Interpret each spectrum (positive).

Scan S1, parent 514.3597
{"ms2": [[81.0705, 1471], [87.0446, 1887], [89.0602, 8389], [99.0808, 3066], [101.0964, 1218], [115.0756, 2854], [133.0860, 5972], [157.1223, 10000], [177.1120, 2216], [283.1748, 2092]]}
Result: Fragments with one fitting formula: 133.0860 C6H13O3+, 115.0756 C6H11O2+, 101.0964 C6H13O+, 99.0808 C6H11O+, 89.0602 C4H9O2+, 87.0446 C4H7O2+, 81.0705 C6H9+. Possible markers: 133.0860 (polyethylene glycol unit), 89.0602 (polyethylene glycol unit). Candidate ion formulas, none certain: C24H52NO10+, score 0.29. RT 3.7 min.

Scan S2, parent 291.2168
{"ms2": [[81.0704, 2947, "C6H9+"], [97.0652, 1448, "C6H9O+ (C9H22O4 lost)"], [99.0808, 6577, "C6H11O+ (C9H20O4 lost)"], [101.0965, 1016, "C6H13O+ (C9H18O4 lost)"], [115.0756, 6519, "C6H11O2+ (C9H20O3 lost)"], [117.0912, 2177, "C6H13O2+ (C9H18O3 lost)"], [157.1223, 10000, "C9H17O2+ (C6H14O3 lost)"], [158.1257, 1098], [251.0464, 638], [291.2183, 853, "precursor"]]}
Result: Ion C15H31O5+, likely [M+H]+ of C15H30O5; structure open. RT 3.7 min.

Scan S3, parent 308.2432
{"ms2": [[81.0704, 1741, "C6H9+"], [99.0808, 4866, "C6H11O+"], [101.0964, 1149, "C6H13O+"], [115.0756, 3633, "C6H11O2+ (C9H23NO3 lost)"], [117.0912, 2170, "C6H13O2+ (C9H21NO3 lost)"], [157.1223, 10000, "C9H17O2+ (C6H17NO3 lost)"], [158.1255, 1160], [205.1222, 1484], [223.1326, 1240], [291.2182, 4309, "C15H31O5+ (NH3 lost)"]]}
Result: Ion C15H34NO5+, likely [M+NH4]+ of C15H30O5; structure open. RT 3.7 min.

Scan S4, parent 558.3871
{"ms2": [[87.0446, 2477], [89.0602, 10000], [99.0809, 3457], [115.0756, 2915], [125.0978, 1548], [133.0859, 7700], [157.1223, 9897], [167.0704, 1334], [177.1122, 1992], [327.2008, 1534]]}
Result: Fragments with one fitting formula: 157.1223 C9H17O2+, 133.0859 C6H13O3+, 115.0756 C6H11O2+, 99.0809 C6H11O+, 89.0602 C4H9O2+, 87.0446 C4H7O2+. Possible markers: 133.0859 (polyethylene glycol unit), 89.0602 (polyethylene glycol unit). RT 3.7 min.

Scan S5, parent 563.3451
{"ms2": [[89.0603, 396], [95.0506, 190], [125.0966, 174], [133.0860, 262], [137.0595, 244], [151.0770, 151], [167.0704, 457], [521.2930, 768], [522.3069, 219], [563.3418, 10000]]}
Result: Fragments with one fitting formula: 133.0860 C6H13O3+, 125.0966 C8H13O+, 89.0603 C4H9O2+. Possible markers: 133.0860 (polyethylene glycol unit), 89.0603 (polyethylene glycol unit). RT 3.7 min.

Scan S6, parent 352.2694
{"ms2": [[81.0705, 1831, "C6H9+"], [97.0652, 1097, "C6H9O+"], [99.0445, 1163, "C5H7O2+"], [99.0808, 5044, "C6H11O+"], [103.0757, 1359, "C5H11O2+"], [115.0756, 3381, "C6H11O2+"], [117.0912, 1193, "C6H13O2+"], [157.1223, 10000, "C9H17O2+ (C8H21NO4 lost)"], [209.1170, 1379], [335.2448, 2456]]}
Result: Ion C17H38NO6+, likely [M+NH4]+ of C17H34O6; structure open. RT 3.8 min.

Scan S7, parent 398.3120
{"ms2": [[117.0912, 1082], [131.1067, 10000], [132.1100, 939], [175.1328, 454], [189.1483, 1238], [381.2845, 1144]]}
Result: Neutral losses: NH3 to 381.2845. Fragments with one fitting formula: 131.1067 C7H15O2+, 117.0912 C6H13O2+. RT 3.9 min.

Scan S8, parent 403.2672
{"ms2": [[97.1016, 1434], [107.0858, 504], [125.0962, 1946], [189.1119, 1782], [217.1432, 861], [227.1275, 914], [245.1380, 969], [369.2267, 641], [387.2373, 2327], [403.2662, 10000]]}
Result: Fragments with one fitting formula: 125.0962 C8H13O+, 107.0858 C8H11+, 97.1016 C7H13+. Candidate ion formulas, none certain: C21H39O7+, score 0.38. RT 3.9 min.

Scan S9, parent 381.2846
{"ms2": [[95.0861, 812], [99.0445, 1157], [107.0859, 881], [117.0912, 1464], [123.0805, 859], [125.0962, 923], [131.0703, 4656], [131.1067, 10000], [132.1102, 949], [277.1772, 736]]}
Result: Candidate ion formulas, none certain: C19H41O7+, score 0.66. Top candidate: [M+H]+ of C19H40O7. Under C19H41O7+: peaks explained: 131.1067 C7H15O2+, 131.0703 C6H11O3+, 125.0962 C8H13O+, 123.0805 C8H11O+, 117.0912 C6H13O2+, 107.0859 C8H11+, 99.0445 C5H7O2+, 95.0861 C7H11+. RT 3.9 min.

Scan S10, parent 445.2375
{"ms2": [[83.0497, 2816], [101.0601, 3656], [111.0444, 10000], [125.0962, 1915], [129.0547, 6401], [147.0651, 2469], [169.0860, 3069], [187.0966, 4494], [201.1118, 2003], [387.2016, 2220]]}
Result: Candidate ion formulas, none certain: C29H33O4+, score 0.67. Under C29H33O4+: peaks explained: 201.1118 C10H17O4+, 187.0966 C9H15O4+, 169.0860 C9H13O3+, 147.0651 C6H11O4+, 129.0547 C6H9O3+, 125.0962 C8H13O+, 111.0444 C6H7O2+, 101.0601 C5H9O2+, 83.0497 C5H7O+. RT 3.9 min.

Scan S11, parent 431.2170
{"ms2": [[106.0654, 1963, "C7H8N+"], [132.0444, 1190, "C8H6NO+"], [150.0549, 10000, "C8H8NO2+"], [151.0584, 980], [305.1125, 534, "C15H17N2O5+ (C8H14O lost)"]]}
Result: Ion C23H31N2O6+, likely [M+H]+ of C23H30N2O6; structure open. Class: Benzene and substituted derivatives. RT 3.9 min.
Ranked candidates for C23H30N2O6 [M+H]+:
O=C(Nc1ccc(Cc2ccc(NC(=O)OCCCCO)cc2)cc1)OCCCCO (11%)
CC(C)(CO)OC(=O)Nc1ccc(Cc2ccc(NC(=O)OC(C)(C)CO)cc2)cc1 (in silico) (3%)
not listed (86%)

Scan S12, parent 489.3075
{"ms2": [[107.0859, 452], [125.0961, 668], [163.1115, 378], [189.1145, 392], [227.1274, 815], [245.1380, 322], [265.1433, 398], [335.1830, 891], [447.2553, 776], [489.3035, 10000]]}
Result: Fragments with one fitting formula: 125.0961 C8H13O+, 107.0859 C8H11+. RT 3.9 min.

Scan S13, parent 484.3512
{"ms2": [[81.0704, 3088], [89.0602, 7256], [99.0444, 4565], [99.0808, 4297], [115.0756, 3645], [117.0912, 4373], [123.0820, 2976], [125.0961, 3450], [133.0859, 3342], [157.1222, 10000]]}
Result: Fragments with one fitting formula: 133.0859 C6H13O3+, 125.0961 C8H13O+, 117.0912 C6H13O2+, 115.0756 C6H11O2+, 99.0808 C6H11O+, 99.0444 C5H7O2+, 89.0602 C4H9O2+, 81.0704 C6H9+. Possible markers: 133.0859 (polyethylene glycol unit), 89.0602 (polyethylene glycol unit). RT 4.0 min.

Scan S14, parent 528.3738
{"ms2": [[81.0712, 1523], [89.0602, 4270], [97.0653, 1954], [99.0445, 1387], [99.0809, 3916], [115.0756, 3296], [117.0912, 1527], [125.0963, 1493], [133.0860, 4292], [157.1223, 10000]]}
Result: Candidate ion formulas, none certain: C25H54NO10+, score 0.52. Top candidate: [M+NH4]+ of C25H50O10. Under C25H54NO10+: fragments: 157.1223 C9H17O2+, 133.0860 C6H13O3+, 125.0963 C8H13O+, 117.0912 C6H13O2+, 115.0756 C6H11O2+, 99.0809 C6H11O+, 99.0445 C5H7O2+, 97.0653 C6H9O+, 89.0602 C4H9O2+. RT 4.0 min.

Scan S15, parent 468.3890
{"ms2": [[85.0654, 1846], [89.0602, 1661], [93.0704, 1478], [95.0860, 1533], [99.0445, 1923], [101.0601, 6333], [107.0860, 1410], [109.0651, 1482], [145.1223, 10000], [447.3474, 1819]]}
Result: Fragments with one fitting formula: 145.1223 C8H17O2+, 109.0651 C7H9O+, 107.0860 C8H11+, 101.0601 C5H9O2+, 99.0445 C5H7O2+, 95.0860 C7H11+, 93.0704 C7H9+, 89.0602 C4H9O2+, 85.0654 C5H9O+. Possible markers: 89.0602 (polyethylene glycol unit). RT 4.1 min.

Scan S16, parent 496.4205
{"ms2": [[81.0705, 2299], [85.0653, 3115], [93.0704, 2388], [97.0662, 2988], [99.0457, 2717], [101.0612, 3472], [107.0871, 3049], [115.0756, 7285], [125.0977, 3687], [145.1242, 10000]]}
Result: Fragments with one fitting formula: 115.0756 C6H11O2+, 93.0704 C7H9+, 85.0653 C5H9O+, 81.0705 C6H9+. RT 4.1 min.

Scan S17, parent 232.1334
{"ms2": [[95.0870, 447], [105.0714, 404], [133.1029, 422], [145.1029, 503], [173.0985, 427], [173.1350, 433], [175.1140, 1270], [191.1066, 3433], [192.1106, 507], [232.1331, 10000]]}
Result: Tentative composition C14H18NO2+. RT 4.2 min.

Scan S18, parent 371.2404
{"ms2": [[329.1930, 1033, "C15H30NaO6+ (C3H6 lost)"], [330.1967, 209], [371.2401, 10000, "precursor"]]}
Result: Ion C18H36NaO6+, likely [M+Na]+ of C18H36O6; structure open. RT 4.2 min.

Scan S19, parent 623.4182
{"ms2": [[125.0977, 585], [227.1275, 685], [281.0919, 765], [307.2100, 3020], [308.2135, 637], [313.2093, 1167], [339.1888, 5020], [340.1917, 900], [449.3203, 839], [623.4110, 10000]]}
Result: No annotation. RT 4.2 min.

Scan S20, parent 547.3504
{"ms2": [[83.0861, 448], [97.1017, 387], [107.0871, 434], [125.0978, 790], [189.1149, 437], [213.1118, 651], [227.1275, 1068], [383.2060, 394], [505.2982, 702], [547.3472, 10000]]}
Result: Fragments with one fitting formula: 97.1017 C7H13+, 83.0861 C6H11+. RT 4.3 min.

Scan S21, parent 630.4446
{"ms2": [[81.0712, 1559], [87.0455, 1183], [89.0602, 3855], [97.0652, 1221, "C6H9O+"], [99.0808, 3491, "C6H11O+"], [115.0757, 2998, "C6H11O2+"], [125.0963, 1317, "C8H13O+"], [133.0859, 2644], [157.1223, 10000, "C9H17O2+"], [227.1271, 1099, "C12H19O4+"]]}
Result: Tentative composition C36H60N3O6+. This spectrum alone may not be enough to confirm it. RT 4.3 min.

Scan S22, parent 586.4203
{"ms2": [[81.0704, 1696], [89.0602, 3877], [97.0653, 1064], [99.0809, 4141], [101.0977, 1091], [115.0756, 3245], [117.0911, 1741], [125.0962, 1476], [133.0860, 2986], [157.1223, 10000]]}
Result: Fragments with one fitting formula: 133.0860 C6H13O3+, 125.0962 C8H13O+, 117.0911 C6H13O2+, 115.0756 C6H11O2+, 99.0809 C6H11O+, 97.0653 C6H9O+, 89.0602 C4H9O2+, 81.0704 C6H9+. Possible markers: 133.0860 (polyethylene glycol unit), 89.0602 (polyethylene glycol unit). RT 4.3 min.

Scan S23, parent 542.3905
{"ms2": [[81.0705, 2435, "C6H9+"], [89.0602, 5596, "C4H9O2+"], [95.0860, 2146, "C7H11+"], [99.0446, 2463, "C5H7O2+"], [99.0809, 4824, "C6H11O+"], [107.0859, 2737, "C8H11+"], [115.0756, 4614, "C6H11O2+"], [117.0913, 2668, "C6H13O2+"], [125.0963, 4741, "C8H13O+"], [157.1223, 10000, "C9H17O2+"]]}
Result: Tentative composition C26H56NO10+. This spectrum alone may not be enough to confirm it. RT 4.3 min.

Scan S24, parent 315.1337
{"ms2": [[107.0494, 473, "C7H7O+"], [132.0444, 3809, "C8H6NO+ (C9H13NO3 lost)"], [149.0597, 544, "C9H9O2+ (C8H10N2O2 lost)"], [164.0705, 10000, "C9H10NO2+ (*Cc1ccc(NC(=O)OC)cc1)"], [165.0740, 1187]]}
Result: Likely COC(=O)Nc1ccc(Cc2ccc(NC(=O)OC)cc2)cc1 (C17H18N2O4, [M+H]+). Class: Benzene and substituted derivatives. RT 4.4 min.
Ranked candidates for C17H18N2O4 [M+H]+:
COC(=O)Nc1ccc(Cc2ccc(NC(=O)OC)cc2)cc1 (74%)
not listed (26%)

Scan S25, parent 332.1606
{"ms2": [[132.0444, 1598, "C8H6NO+"], [164.0705, 10000, "C9H10NO2+ (*Cc1ccc(NC(=O)OC)cc1)"], [165.0740, 1191]]}
Result: Likely COC(=O)Nc1ccc(Cc2ccc(NC(=O)OC)cc2)cc1 (C17H18N2O4, [M+NH4]+). Class: Benzene and substituted derivatives. RT 4.4 min.
Ranked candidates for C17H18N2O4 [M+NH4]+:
COC(=O)Nc1ccc(Cc2ccc(NC(=O)OC)cc2)cc1 (79%)
not listed (21%)

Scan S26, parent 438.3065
{"ms2": [[113.0600, 10000, "C6H9O2+"], [114.0633, 713]]}
Result: Ion C21H44NO8+, likely [M+NH4]+ of C21H40O8; structure open. RT 4.4 min.

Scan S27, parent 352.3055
{"ms2": [[101.0964, 616, "C6H13O+"], [115.1120, 7803, "C7H15O+"], [116.1153, 825], [117.0912, 3987, "C6H13O2+"], [173.1535, 10000, "C10H21O2+ (C8H21NO3 lost)"], [174.1570, 1417], [175.1329, 1097, "C9H19O3+ (C9H23NO2 lost)"], [307.2475, 8813, "C16H35O5+ (C2H7N lost)"], [308.2510, 2051], [352.3065, 544, "precursor"]]}
Result: Ion C18H42NO5+, likely [M+NH4]+ of C18H38O5; structure open. RT 4.5 min.
Ranked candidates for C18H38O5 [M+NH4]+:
1-[2-[2-[2-(2-ethoxypropoxy)propoxy]propoxy]propoxy]butane, CCCCOCC(C)OCC(C)OCC(C)OCC(C)OCC (14%)
not listed (86%)

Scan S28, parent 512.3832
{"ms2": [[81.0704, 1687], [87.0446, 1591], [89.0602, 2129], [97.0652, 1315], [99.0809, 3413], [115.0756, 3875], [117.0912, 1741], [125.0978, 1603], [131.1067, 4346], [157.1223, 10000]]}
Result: Fragments with one fitting formula: 131.1067 C7H15O2+, 117.0912 C6H13O2+, 115.0756 C6H11O2+, 99.0809 C6H11O+, 97.0652 C6H9O+, 89.0602 C4H9O2+, 87.0446 C4H7O2+, 81.0704 C6H9+. Possible markers: 89.0602 (polyethylene glycol unit). RT 4.5 min.

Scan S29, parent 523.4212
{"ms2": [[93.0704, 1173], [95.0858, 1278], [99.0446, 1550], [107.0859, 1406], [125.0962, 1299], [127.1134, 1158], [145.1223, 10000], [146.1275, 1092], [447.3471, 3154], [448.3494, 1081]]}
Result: Fragments with one fitting formula: 145.1223 C8H17O2+, 125.0962 C8H13O+, 107.0859 C8H11+, 99.0446 C5H7O2+, 95.0858 C7H11+, 93.0704 C7H9+. RT 4.5 min.

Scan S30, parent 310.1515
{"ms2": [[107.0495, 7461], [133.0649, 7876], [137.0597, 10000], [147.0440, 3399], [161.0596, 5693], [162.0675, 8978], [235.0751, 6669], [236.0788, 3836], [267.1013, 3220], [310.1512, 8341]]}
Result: Tentative composition C20H21O3+. What was isolated is the M+1 isotope of that ion. RT 4.5 min.

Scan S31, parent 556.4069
{"ms2": [[81.0705, 1910, "C6H9+"], [87.0446, 3093, "C4H7O2+"], [89.0603, 1908, "C4H9O2+"], [99.0809, 4187, "C6H11O+"], [115.0756, 3708, "C6H11O2+"], [125.0962, 2595, "C8H13O+"], [133.0861, 1611, "C6H13O3+"], [157.1223, 10000, "C9H17O2+"], [189.1121, 1666, "C9H17O4+"], [227.1275, 2164, "C12H19O4+"]]}
Result: Ion C27H58NO10+, likely [M+NH4]+ of C27H54O10; structure open. This scan alone may not settle the call. RT 4.6 min.

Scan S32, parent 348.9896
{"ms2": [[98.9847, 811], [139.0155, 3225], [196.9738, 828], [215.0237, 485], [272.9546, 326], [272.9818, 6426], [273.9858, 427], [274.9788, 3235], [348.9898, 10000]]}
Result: [M+Na]+ of C9H18Cl3O4P; probably Tris(1-chloro-2-propyl)phosphate, CC(CCl)OP(=O)(OC(C)CCl)OC(C)CCl or a near isomer. RT 4.7 min.

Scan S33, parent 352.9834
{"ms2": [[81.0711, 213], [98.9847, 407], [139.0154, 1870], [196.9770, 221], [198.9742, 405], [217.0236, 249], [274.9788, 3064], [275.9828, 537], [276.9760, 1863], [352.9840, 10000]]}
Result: Likely inorganic or metal-containing ion. RT 4.7 min.

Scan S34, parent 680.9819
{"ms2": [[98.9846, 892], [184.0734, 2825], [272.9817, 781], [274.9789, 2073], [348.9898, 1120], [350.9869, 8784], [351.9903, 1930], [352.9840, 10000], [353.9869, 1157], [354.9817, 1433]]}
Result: Likely inorganic or metal-containing ion. RT 4.7 min.

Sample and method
Listed for the study as a whole: Homo sapiens, environmental samples
Acquired on: Orbitrap (Q-Exactive)
Preparation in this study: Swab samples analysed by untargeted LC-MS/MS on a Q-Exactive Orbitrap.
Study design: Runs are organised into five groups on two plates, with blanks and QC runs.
Sample metadata: material: swab
